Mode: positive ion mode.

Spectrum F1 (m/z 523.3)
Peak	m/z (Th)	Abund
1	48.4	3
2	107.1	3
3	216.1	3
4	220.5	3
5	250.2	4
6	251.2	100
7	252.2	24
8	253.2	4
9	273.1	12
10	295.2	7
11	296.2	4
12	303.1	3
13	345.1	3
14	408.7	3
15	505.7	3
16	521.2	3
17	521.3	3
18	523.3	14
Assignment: Ion formula C30H44NaO6+; adduct and structure open. This ion alone may not settle the call. Eluted at 3.9 min.

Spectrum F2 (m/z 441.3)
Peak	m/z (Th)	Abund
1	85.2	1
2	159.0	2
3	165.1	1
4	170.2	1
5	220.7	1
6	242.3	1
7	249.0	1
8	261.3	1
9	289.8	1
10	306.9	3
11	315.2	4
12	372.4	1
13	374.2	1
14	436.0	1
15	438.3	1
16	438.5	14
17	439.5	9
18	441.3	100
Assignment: Best ion formula, uncertain: C26H42NaO4+. This scan alone may not settle the call. Eluted at 10.8 min.

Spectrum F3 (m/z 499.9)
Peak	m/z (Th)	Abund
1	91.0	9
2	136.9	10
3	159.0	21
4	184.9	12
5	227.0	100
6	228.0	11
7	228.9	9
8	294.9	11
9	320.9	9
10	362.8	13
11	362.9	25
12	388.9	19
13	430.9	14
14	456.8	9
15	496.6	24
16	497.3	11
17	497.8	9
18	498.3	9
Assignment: Likely inorganic or metal-containing ion. This scan alone may not settle the call. Eluted at 10.7 min.

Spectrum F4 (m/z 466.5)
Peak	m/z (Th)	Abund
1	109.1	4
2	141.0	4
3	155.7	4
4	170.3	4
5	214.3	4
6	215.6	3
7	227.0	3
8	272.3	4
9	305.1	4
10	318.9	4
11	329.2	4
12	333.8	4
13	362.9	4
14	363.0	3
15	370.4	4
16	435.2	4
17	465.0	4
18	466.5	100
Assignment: Best ion formula, uncertain: C32H68N+. This scan alone may not settle the call. Eluted at 10.3 min.

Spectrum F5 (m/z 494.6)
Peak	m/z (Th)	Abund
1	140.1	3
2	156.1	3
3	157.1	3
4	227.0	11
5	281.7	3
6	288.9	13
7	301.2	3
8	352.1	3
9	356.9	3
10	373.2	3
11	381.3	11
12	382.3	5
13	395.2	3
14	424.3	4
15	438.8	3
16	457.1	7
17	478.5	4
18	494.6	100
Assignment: Best ion formula, uncertain: C34H72N+. This scan alone may not settle the call. Eluted at 9.2 min.

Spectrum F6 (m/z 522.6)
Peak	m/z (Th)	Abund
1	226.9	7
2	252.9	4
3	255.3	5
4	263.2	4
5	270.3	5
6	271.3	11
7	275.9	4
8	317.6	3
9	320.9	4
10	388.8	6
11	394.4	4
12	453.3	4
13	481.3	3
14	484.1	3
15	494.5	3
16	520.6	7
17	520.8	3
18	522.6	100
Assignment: Best ion formula, uncertain: C36H76N+. This scan alone may not settle the call. Eluted at 10.4 min.

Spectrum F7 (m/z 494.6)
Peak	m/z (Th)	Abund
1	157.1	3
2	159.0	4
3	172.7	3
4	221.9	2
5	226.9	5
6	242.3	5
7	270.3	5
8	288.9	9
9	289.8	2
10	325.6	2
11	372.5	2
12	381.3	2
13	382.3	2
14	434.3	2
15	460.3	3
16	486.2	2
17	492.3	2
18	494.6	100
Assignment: Best ion formula, uncertain: C34H72N+. This scan alone may not settle the call. Eluted at 9.7 min.

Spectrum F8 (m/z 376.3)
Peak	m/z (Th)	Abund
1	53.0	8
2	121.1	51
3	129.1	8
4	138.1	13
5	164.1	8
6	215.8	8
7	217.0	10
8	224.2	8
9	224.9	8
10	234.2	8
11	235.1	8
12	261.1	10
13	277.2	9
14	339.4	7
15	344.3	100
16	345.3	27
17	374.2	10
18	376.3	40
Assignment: Best ion formula, uncertain: C23H38NO3+. This scan alone may not settle the call. Eluted at 5.2 min.

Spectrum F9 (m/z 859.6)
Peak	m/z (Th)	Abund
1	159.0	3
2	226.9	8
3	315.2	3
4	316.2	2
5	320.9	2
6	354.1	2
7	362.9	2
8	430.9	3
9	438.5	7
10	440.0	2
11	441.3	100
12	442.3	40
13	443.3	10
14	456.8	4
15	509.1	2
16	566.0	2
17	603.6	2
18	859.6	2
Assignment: Ion formula C52H84NaO8+; adduct and structure open. This scan alone may not settle the call. Eluted at 10.8 min.
Ranked candidates for C26H42O4 [2M+Na]+: Diisononyl phthalate, CC(C)CCCCCCOC(=O)c1ccccc1C(=O)OCCCCCCC(C)C (0.30); Bis(3,5,5-trimethylhexyl) phthalate, CC(CCOC(=O)c1ccccc1C(=O)OCCC(C)CC(C)(C)C)CC(C)(C)C (0.10); Dinonyl phthalate, CCCCCCCCCOC(=O)c1ccccc1C(=O)OCCCCCCCCC (0.09); bis(2,4-dimethylheptyl) benzene-1,2-dicarboxylate, CCCC(C)CC(C)COC(=O)c1ccccc1C(=O)OCC(C)CC(C)CCC (0.07); bis(2,6-dimethylheptyl) benzene-1,2-dicarboxylate, CC(C)CCCC(C)COC(=O)c1ccccc1C(=O)OCC(C)CCCC(C)C (0.03); something else (0.41)

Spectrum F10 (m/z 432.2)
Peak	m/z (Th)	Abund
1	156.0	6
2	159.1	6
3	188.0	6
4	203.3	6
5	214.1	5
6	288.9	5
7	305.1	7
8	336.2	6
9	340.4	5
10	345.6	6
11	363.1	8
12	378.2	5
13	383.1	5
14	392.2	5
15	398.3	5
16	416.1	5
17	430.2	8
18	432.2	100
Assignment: Best ion formula, uncertain: C23H36ClNNaO3+. This ion alone may not settle the call. Eluted at 5.7 min.

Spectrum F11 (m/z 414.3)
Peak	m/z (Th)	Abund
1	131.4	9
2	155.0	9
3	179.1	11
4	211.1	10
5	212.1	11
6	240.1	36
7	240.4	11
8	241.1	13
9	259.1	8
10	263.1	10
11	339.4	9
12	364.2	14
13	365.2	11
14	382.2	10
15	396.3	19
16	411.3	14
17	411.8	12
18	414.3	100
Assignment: Best ion formula, uncertain: C25H36NO4+. This scan alone may not settle the call. Eluted at 5.5 min.

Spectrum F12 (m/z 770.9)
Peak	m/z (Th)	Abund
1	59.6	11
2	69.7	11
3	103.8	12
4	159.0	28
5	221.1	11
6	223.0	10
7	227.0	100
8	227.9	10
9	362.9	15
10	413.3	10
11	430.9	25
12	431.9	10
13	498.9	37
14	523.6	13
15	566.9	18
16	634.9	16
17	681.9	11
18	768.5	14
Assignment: Likely salt cluster ion: C11H7O18F6Na10+. This scan alone may not settle the call. Eluted at 10.4 min.

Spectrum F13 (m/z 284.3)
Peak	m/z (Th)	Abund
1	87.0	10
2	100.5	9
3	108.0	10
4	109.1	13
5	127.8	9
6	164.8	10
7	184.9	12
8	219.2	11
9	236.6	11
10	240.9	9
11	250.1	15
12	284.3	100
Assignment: Best ion formula, uncertain: C18H38NO+. This scan alone may not settle the call. Eluted at 9.0 min.

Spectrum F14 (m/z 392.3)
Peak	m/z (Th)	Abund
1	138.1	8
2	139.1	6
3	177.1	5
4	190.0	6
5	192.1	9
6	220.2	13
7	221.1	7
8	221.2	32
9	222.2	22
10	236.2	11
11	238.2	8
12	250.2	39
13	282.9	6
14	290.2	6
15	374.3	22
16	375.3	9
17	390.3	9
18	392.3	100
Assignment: Best ion formula, uncertain: C24H42NO3+. This scan alone may not settle the call. Eluted at 7.4 min.

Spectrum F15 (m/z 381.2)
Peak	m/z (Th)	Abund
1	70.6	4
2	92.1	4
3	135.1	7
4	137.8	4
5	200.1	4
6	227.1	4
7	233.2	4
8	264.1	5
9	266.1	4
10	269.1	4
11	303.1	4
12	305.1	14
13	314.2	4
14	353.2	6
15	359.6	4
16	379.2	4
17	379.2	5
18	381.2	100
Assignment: Best ion formula, uncertain: C22H30NaO4+. This ion alone may not settle the call. Eluted at 3.4 min.

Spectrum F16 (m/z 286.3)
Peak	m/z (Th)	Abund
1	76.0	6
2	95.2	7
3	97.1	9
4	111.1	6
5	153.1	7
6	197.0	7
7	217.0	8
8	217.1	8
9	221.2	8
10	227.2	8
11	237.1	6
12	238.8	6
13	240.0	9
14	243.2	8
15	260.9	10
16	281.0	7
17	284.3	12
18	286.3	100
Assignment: Ion formula C18H40NO+; adduct and structure open. This scan alone may not settle the call. Eluted at 7.2 min.

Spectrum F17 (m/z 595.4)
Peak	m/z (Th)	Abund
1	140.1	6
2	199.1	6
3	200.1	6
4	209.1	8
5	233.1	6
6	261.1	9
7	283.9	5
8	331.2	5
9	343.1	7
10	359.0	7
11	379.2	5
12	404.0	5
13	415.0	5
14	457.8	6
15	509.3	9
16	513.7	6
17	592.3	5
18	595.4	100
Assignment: Best ion formula, uncertain: C31H56NaO9+. This ion alone may not settle the call. Eluted at 6.3 min.

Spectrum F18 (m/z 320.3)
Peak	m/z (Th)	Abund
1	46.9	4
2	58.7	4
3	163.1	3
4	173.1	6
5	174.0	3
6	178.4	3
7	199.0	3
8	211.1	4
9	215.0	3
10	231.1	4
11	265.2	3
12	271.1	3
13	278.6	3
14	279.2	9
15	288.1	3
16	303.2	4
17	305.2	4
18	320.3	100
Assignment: Best ion formula, uncertain: C20H34NO2+. This scan alone may not settle the call. Eluted at 5.5 min.

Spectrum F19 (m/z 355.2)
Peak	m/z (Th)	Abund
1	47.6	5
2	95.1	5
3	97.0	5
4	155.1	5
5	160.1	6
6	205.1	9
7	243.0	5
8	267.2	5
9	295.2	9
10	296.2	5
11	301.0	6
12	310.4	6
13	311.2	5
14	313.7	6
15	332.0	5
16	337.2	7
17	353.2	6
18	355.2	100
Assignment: Best ion formula, uncertain: C20H28NaO4+. This scan alone may not settle the call. Eluted at 3.7 min.

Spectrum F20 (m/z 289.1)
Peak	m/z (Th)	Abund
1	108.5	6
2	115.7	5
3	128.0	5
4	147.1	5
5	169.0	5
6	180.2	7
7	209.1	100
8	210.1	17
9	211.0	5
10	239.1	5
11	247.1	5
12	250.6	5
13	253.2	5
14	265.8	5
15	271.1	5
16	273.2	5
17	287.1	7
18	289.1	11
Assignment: Best ion formula, uncertain: C15H22NaO4+. This ion alone may not settle the call. Eluted at 2.7 min.

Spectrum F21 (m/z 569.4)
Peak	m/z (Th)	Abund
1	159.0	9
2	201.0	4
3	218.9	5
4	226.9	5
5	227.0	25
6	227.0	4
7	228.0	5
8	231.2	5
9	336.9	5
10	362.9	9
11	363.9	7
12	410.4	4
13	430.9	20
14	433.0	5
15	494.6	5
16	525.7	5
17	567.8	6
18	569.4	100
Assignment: Best ion formula, uncertain: C33H54NaO6+. This ion alone may not settle the call. Eluted at 10.3 min.

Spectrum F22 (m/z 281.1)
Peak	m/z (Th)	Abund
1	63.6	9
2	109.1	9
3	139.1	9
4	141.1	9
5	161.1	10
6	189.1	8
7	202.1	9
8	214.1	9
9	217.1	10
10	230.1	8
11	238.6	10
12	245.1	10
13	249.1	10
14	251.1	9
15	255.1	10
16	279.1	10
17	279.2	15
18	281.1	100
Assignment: Best ion formula, uncertain: C15H21O5+. This scan alone may not settle the call. Eluted at 3.1 min.

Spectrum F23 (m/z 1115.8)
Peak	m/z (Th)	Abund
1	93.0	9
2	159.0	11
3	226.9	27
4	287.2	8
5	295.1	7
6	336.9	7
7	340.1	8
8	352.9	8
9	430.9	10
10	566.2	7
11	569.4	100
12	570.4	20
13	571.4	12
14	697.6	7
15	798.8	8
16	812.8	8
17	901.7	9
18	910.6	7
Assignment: Ion formula C66H108NaO12+; adduct and structure open. This ion alone may not settle the call. Eluted at 10.3 min.

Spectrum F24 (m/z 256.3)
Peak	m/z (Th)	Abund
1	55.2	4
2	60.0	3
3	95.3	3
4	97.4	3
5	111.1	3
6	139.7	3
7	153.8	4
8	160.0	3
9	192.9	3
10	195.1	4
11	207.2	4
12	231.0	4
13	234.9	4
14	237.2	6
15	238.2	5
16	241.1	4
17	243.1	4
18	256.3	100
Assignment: Best ion formula, uncertain: C16H34NO+. This scan alone may not settle the call. Eluted at 9.2 min.

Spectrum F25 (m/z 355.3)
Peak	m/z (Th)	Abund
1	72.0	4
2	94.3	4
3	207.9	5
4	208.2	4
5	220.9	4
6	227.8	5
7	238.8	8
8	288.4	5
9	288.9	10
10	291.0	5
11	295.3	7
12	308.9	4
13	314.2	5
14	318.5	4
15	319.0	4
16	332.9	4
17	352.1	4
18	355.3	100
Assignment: Ion formula C19H40NaO4+; adduct and structure open. This ion alone may not settle the call. Eluted at 7.1 min.

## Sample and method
Organism: Cyanobacteria
MS platform: maXis
Preparation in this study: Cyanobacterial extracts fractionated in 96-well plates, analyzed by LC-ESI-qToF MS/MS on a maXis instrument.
Sample metadata: method: LC-ESI-qToF MS/MS, maXis
Dataset: Cyanobacteria
